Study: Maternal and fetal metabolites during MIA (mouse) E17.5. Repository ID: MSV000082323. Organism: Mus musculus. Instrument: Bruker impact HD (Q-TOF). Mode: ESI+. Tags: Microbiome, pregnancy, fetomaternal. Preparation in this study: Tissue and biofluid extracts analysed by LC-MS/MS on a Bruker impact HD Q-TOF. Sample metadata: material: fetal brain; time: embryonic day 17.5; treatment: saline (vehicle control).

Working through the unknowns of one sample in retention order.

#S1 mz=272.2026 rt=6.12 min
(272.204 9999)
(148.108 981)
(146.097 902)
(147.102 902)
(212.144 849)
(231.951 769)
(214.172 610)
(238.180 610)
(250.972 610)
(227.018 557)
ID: Tentative composition C18H26NO+. A better scan would help confirm this.

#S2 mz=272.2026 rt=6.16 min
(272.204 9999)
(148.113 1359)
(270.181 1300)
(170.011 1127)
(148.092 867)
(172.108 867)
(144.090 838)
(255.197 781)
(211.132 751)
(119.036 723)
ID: Tentative composition C18H26NO+. A better scan would help confirm this.

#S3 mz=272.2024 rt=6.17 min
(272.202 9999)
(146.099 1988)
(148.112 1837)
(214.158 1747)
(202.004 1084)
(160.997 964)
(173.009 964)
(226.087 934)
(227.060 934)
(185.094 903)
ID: Tentative composition C18H26NO+.

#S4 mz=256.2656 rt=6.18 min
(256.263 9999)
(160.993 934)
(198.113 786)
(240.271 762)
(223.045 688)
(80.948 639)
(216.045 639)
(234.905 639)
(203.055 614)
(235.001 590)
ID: Tentative composition C16H34NO+. A better scan would help confirm this.

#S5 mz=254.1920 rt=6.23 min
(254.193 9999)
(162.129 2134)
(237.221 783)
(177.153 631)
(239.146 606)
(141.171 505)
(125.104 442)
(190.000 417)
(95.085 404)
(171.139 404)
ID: Small ions: 162.129 C11H16N+.

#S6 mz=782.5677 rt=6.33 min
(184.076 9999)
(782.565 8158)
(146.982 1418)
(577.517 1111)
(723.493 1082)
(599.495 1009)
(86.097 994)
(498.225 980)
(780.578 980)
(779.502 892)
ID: Mass differences fit C3H9N to 723.493. Small ions: 86.097 C5H12N+. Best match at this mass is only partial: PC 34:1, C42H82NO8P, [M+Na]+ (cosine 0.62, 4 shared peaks).

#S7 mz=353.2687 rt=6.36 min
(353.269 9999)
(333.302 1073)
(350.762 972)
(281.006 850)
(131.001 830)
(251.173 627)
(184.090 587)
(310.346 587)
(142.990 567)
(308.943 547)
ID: Tentative composition C19H38NaO4+. This ion alone may not settle the call.

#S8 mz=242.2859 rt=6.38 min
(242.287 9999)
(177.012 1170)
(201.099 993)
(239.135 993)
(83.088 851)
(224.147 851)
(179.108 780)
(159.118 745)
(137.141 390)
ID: Tentative composition C16H36N+. A better scan would help confirm this.

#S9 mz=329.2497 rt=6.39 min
(329.250 9999) (precursor)
(311.237 1335) (C22H31O+ loss of H2O)
(175.150 1161) (C13H19+ loss of C9H14O2)
(95.089 1047)
(135.119 878) (C10H15+ loss of C12H18O2)
(215.179 830) (C16H23+ loss of C6H10O2)
(239.239 788)
(109.102 752) (C8H13+)
(313.270 746)
(93.070 680) (C7H9+)
ID: Probably FA 22:6, C22H32O2, as [M+H]+. Confidence 0.87.

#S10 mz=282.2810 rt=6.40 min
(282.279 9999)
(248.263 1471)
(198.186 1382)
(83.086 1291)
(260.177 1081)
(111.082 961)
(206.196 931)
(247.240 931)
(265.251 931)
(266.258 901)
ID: Tentative composition C18H36NO+.

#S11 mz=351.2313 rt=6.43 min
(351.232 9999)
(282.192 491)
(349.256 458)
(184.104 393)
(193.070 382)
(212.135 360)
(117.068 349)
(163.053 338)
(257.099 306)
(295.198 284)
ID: Composition C22H32NaO2+; not identified further. This ion alone may not settle the call.

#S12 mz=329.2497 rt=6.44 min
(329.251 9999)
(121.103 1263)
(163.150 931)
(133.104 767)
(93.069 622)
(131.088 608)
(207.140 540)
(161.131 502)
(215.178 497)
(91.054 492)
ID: Composition C22H33O2+; not identified further.

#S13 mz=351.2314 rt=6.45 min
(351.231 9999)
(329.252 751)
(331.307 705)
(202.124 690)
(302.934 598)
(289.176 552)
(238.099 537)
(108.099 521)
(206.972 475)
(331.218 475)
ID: Composition C22H32NaO2+; not identified further. This ion alone may not settle the call.

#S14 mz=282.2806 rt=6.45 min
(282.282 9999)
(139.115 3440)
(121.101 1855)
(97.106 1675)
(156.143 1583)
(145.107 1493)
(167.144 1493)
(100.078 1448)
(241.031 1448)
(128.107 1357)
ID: Composition C18H36NO+; not identified further. A better scan would help confirm this.

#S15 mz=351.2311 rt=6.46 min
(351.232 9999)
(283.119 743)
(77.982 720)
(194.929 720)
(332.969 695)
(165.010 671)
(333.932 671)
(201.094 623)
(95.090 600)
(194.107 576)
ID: Composition C22H32NaO2+; not identified further. This ion alone may not settle the call.

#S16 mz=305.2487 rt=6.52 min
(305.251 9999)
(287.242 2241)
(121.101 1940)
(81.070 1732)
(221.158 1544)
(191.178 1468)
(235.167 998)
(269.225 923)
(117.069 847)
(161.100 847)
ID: Composition C20H33O2+; not identified further.

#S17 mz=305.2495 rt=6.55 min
(305.248 9999) (precursor)
(287.236 1997)
(221.156 1144) (C14H21O2+ loss of C6H12)
(207.137 1097)
(163.151 865) (C12H19+ loss of C8H14O2)
(107.085 765) (C8H11+ loss of C12H22O2)
(121.103 729) (C9H13+ loss of C11H20O2)
(149.133 688) (C11H17+ loss of C9H16O2)
(137.133 646) (C10H17+ loss of C10H16O2)
(119.086 628) (C9H11+ loss of C11H22O2)
ID: Composition C20H33O2+; not identified further. Confidence 0.97.

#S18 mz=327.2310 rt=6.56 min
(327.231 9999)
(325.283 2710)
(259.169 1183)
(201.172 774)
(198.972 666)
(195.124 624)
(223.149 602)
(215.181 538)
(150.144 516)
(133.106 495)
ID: Composition C20H32NaO2+; not identified further. This ion alone may not settle the call.

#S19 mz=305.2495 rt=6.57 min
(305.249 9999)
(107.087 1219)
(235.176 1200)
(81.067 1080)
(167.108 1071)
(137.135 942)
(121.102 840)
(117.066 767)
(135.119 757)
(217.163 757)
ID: Composition C20H33O2+; not identified further.

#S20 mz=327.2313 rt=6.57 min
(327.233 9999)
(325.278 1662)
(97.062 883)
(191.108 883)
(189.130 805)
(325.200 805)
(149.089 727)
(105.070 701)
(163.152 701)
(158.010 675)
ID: Composition C20H32NaO2+; not identified further. This ion alone may not settle the call.

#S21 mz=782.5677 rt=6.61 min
(184.075 9999)
(782.571 9667) (precursor)
(146.983 2812) (C2H5NaO4P+)
(599.505 1781)
(723.484 1145)
(779.509 1018)
(577.518 954)
(600.522 942)
(86.097 776) (C5H12N+)
(166.067 763) (C12H8N+)
ID: Tentative composition C42H82NNaO8P+. Confidence 0.68.

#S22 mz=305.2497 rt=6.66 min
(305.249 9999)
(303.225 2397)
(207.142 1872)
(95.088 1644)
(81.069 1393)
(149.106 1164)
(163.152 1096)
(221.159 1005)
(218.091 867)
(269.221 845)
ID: Tentative composition C20H33O2+.

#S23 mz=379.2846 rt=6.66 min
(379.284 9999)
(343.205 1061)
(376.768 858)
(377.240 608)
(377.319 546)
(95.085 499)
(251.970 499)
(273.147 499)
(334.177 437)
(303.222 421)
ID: Composition C21H40NaO4+; not identified further. This ion alone may not settle the call.

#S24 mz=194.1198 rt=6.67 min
(194.118 9999) (precursor)
(135.049 1439)
(85.102 909) (C6H13+ loss of C5H3NO2)
(81.069 720) (C6H9+ loss of C5H7NO2)
(83.049 682) (C5H7O+ loss of C6H9NO)
(153.872 644)
ID: Tentative composition C11H16NO2+. A better scan would help confirm this. Confidence 0.75.

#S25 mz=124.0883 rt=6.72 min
(124.086 9999) (precursor)
(80.050 7326) (C5H6N+ loss of CH4N2)
(113.036 2791)
ID: Tentative composition C6H10N3+. A better scan would help confirm this. Confidence 0.77.

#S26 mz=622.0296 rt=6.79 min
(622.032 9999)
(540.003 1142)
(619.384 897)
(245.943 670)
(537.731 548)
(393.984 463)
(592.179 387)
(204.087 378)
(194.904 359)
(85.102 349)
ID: Small ions: 85.102 C6H13+.

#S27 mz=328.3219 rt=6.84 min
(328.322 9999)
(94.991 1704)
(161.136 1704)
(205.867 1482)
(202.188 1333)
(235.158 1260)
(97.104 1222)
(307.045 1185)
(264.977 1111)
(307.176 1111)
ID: Tentative composition C20H42NO2+. A better scan would help confirm this. Some main peaks are unassigned, so the spectrum may be mixed.

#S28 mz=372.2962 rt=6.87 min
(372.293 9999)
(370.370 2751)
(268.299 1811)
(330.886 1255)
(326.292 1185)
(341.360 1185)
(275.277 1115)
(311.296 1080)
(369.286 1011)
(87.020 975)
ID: Tentative composition C21H42NO2S+. A better scan would help confirm this.

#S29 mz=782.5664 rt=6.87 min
(184.075 9999) (C5H15NO4P+)
(782.571 3781) (precursor)
(723.496 1344) (C41H72O8P+ loss of C3H9N)
(146.982 1116)
(599.509 1063) (C39H67O4+ loss of C5H14NO4P)
(577.509 554)
(600.507 493) (C38H66NO4+ loss of C6H15O4P)
(125.002 417) (C2H6O4P+)
(441.241 395)
(184.035 364)
ID: Tentatively the lipid PC 36:4 (C44H80NO8P, [M+H]+). A better scan would help confirm this. Confidence 0.58.

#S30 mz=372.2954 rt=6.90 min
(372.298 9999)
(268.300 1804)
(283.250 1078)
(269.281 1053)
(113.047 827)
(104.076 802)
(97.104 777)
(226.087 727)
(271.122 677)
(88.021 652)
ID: Tentative composition C21H42NO2S+. A better scan would help confirm this.

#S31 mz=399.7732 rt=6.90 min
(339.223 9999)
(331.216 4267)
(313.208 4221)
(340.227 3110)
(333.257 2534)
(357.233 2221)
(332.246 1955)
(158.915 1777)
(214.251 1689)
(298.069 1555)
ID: No annotation.

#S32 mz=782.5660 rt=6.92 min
(184.075 9999)
(782.566 4731) (precursor)
(599.506 1330)
(723.484 1057)
(146.984 939) (C2H5NaO4P+)
(600.505 748) (C36H67NNaO4+ loss of C6H15O4P)
(780.582 702)
(724.494 656) (C38H72NNaO8P+ loss of C4H10)
(86.094 538)
(302.217 428)
ID: Tentative composition C42H82NNaO8P+. Likely class: Glycerophospholipids. Confidence 0.80.

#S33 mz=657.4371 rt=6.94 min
(323.187 9999) (C18H27O5+)
(267.124 9965) (C14H19O5+)
(545.312 7607) (C31H45O8+ loss of C8H16)
(259.173 4826) (C17H23O2+)
(489.251 4433) (C27H37O8+ loss of C12H24)
(527.301 4350) (C31H43O7+ loss of C8H18O)
(163.114 4121) (C11H15O+)
(415.176 3252) (C23H27O7+)
(433.187 2553) (C23H29O8+)
(471.242 2201) (C27H35O7+ loss of C12H26O)
ID: Tentatively CC(C)(C)c1cc(CCC(=O)OCC(CO)(CO)COC(=O)CCc2cc(C(C)(C)C)c(O)c(C(C)(C)C)c2)cc(C(C)(C)C)c1O or a related isomer (C39H60O8, [M+H]+). Confidence 0.52.
Ranked candidates for C39H60O8 [M+H]+: CC(C)(C)c1cc(CCC(=O)OCC(CO)(CO)COC(=O)CCc2cc(C(C)(C)C)c(O)c(C(C)(C)C)c2)cc(C(C)(C)C)c1O, p=36% | CC(C)(C)c1cc(CCC(=O)OCC(C)(COC(=O)CCc2cc(C(C)(C)C)c(O)c(C(C)(C)C)c2)C(O)O)cc(C(C)(C)C)c1O, p=4% | none of these, p=60%

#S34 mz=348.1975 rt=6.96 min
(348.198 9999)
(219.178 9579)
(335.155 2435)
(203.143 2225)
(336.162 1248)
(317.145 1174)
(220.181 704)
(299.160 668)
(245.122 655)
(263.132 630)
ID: Tentative composition C18H31NNaO2S+. This ion alone may not settle the call. Confidence 0.51.
